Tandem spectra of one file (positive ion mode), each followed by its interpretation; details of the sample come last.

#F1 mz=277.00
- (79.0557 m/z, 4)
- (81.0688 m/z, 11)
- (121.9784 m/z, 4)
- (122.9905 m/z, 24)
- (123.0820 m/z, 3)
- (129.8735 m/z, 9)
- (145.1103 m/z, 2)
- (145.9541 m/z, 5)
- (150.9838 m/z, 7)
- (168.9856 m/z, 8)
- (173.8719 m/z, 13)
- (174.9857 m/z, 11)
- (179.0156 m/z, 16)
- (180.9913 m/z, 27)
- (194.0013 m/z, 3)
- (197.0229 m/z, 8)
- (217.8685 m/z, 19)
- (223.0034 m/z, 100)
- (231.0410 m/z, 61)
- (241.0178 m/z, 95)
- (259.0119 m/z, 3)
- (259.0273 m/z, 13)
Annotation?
Reads as inorganic or metal-containing ion. This scan alone may not settle the call. Eluted at 5.7 min.

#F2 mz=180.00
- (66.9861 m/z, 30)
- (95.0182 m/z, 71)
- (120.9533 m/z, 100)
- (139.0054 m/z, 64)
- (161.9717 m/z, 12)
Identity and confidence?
Reads as inorganic or metal-containing ion. This scan alone may not settle the call. Eluted at 5.7 min.

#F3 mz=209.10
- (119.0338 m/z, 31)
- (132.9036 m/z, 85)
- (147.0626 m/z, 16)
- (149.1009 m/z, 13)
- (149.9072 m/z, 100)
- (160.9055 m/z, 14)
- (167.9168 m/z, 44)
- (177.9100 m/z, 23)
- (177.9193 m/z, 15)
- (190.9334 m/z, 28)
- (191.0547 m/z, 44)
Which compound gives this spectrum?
Reads as inorganic or metal-containing ion. Eluted at 5.7 min.

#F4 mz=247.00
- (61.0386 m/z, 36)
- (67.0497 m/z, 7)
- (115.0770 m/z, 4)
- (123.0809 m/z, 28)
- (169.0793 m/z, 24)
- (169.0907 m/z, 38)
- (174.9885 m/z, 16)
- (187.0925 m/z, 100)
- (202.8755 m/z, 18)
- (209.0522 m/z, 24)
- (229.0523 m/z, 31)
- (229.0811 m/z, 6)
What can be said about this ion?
Reads as inorganic or metal-containing ion. This scan alone may not settle the call. Eluted at 5.7 min.

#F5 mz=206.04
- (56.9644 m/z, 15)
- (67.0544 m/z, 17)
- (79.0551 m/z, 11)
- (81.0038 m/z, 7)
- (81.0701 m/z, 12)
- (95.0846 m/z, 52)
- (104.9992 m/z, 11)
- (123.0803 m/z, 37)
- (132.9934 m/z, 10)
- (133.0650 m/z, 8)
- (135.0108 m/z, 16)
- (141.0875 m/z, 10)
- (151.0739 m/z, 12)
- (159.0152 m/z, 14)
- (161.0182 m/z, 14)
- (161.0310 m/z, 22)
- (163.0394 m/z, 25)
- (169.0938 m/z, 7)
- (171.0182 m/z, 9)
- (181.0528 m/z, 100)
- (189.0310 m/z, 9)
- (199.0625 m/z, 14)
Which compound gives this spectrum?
No annotation. Eluted at 5.7 min.

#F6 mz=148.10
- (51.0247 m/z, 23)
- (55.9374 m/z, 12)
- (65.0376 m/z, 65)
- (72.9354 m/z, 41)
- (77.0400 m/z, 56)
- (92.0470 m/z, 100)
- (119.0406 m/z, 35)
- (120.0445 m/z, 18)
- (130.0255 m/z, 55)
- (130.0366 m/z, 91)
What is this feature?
Reads as inorganic or metal-containing ion. This scan alone may not settle the call. Eluted at 5.7 min.

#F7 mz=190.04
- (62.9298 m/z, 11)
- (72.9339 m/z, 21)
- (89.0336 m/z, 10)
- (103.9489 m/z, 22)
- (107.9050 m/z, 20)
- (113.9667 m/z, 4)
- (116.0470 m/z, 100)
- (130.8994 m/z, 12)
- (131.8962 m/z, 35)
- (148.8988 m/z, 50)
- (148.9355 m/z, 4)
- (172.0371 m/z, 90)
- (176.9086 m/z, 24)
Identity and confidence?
Reads as inorganic or metal-containing ion. This scan alone may not settle the call. Eluted at 5.8 min.

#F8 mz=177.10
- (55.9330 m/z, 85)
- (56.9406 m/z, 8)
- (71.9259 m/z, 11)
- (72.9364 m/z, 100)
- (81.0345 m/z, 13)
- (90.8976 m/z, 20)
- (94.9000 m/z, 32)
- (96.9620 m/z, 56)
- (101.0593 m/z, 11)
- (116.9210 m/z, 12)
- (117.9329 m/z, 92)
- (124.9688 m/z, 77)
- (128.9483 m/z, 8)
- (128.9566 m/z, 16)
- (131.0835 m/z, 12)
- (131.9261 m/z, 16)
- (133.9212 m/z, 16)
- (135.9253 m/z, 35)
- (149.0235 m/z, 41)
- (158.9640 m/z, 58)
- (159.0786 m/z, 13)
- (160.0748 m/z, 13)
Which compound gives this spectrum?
Reads as inorganic or metal-containing ion. Eluted at 5.8 min.

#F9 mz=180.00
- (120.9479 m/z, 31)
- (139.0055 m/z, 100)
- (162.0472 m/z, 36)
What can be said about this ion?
Reads as inorganic or metal-containing ion. This scan alone may not settle the call. Eluted at 5.8 min.

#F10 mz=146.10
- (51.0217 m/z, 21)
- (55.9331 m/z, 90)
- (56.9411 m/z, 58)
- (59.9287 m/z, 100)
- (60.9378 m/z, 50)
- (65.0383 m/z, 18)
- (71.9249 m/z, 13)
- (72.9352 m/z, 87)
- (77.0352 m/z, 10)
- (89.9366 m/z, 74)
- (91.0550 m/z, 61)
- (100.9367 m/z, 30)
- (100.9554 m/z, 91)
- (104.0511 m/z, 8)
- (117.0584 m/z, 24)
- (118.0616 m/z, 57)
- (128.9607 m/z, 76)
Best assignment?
Reads as inorganic or metal-containing ion. Eluted at 5.8 min.

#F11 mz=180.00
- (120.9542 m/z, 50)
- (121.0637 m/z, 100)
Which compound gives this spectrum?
Reads as inorganic or metal-containing ion. This scan alone may not settle the call. Eluted at 5.9 min.

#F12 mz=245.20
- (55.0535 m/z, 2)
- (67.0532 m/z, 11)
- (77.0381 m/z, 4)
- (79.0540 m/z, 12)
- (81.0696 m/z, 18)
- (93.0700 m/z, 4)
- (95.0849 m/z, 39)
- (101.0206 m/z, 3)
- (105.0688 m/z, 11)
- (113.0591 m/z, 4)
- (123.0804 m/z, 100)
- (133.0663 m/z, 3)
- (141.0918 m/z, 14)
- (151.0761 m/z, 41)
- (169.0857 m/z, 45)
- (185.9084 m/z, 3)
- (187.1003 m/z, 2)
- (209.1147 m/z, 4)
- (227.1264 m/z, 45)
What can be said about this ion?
Unassigned. Eluted at 5.9 min.

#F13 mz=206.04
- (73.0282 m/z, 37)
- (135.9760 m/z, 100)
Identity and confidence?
Reads as siloxane background ion. This scan alone may not settle the call. Eluted at 5.9 min.

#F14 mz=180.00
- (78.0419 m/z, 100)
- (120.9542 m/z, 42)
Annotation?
Reads as inorganic or metal-containing ion. This scan alone may not settle the call. Eluted at 5.9 min.

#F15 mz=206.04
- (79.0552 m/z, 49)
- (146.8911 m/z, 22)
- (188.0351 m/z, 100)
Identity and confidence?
Reads as siloxane background ion. This scan alone may not settle the call. Eluted at 6.0 min.

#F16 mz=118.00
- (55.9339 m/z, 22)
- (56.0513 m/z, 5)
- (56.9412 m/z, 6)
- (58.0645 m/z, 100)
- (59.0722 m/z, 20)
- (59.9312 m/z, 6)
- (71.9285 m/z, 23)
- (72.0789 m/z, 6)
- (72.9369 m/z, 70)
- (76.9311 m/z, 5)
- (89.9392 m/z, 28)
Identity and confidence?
Reads as inorganic or metal-containing ion. Eluted at 6.0 min.

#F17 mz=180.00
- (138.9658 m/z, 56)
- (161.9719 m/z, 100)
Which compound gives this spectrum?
Reads as inorganic or metal-containing ion. This scan alone may not settle the call. Eluted at 6.0 min.

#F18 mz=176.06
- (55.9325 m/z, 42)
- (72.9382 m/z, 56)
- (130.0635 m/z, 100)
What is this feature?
Reads as inorganic or metal-containing ion. This scan alone may not settle the call. Eluted at 6.0 min.

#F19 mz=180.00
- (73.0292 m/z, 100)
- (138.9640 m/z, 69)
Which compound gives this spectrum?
Reads as inorganic or metal-containing ion. This scan alone may not settle the call. Eluted at 6.0 min.

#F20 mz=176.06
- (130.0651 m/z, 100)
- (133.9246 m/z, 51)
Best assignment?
Reads as inorganic or metal-containing ion. This scan alone may not settle the call. Eluted at 6.0 min.

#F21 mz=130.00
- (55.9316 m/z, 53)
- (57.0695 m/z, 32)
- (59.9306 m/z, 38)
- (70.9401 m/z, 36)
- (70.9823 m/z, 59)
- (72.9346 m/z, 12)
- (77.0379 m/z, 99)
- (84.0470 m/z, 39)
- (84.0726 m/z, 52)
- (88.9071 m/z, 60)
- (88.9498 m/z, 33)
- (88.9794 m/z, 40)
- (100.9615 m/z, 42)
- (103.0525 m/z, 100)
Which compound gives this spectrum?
Reads as inorganic or metal-containing ion. This scan alone may not settle the call. Eluted at 6.0 min.

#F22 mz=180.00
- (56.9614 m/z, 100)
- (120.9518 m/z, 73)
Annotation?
Reads as inorganic or metal-containing ion. This scan alone may not settle the call. Eluted at 6.1 min.

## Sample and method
Source: Mus musculus
Mass spectrometer: ABI Sciex 5600 TripleTOF
Sample metadata: treatment: PCB126; material: serum; genotype: wild type; chromatography: Reversed phase; ACQUITY UPLC BEH C18 (100 x 2.1mm,1.7um)
Dataset: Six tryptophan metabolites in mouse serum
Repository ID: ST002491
